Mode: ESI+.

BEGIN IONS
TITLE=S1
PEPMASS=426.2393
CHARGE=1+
408.2280 100 C23H35ClNO3+ (loss of H2O)
408.1610 3
END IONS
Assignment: Ion C23H37ClNO4+, likely [M+H]+ of C23H36ClNO4; structure open. Confidence 0.72. Eluted at 5.6 min.
Candidates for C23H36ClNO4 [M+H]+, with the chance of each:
CC(=CCC1CCCC2(CCCC2C(C)C=CC(O)C=C(Cl)CCO)N1)C(=O)O, p=0.44
not listed, p=0.56

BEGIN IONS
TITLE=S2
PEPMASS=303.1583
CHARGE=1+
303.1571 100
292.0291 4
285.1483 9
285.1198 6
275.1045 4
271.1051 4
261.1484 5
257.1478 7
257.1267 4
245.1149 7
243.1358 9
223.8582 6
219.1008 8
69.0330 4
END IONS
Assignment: The ion is C18H23O4+. A better scan would help confirm this. Eluted at 5.6 min.

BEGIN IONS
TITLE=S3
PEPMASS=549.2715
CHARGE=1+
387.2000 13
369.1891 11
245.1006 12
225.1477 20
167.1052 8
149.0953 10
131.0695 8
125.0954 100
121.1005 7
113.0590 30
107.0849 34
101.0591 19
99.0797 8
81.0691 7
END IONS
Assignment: Formula candidates: C26H45O10S+ (score 0.68, explains 96%). Top candidate: [M+H]+ of C26H44O10S. Under C26H45O10S+: main product ions: 387.2000 C19H31O8+, 369.1891 C19H29O7+, 245.1006 C11H17O6+, 225.1477 C13H21O3+, 167.1052 C10H15O2+, 149.0953 C10H13O+, 131.0695 C6H11O3+, 125.0954 C8H13O+, 121.1005 C9H13+, 113.0590 C6H9O2+, 107.0849 C8H11+, 101.0591 C5H9O2+, 99.0797 C6H11O+, 81.0691 C6H9+. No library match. Eluted at 5.7 min.

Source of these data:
Source given for the study: environmental samples
Instrument: LTQ Orbitrap Elite
Sample metadata: material: seawater dissolved organic matter; extract: PPL solid-phase extraction; setting: coastal pier, diel sampling; method: positive mode DDA LC-MS/MS, LTQ Orbitrap Elite
Dataset: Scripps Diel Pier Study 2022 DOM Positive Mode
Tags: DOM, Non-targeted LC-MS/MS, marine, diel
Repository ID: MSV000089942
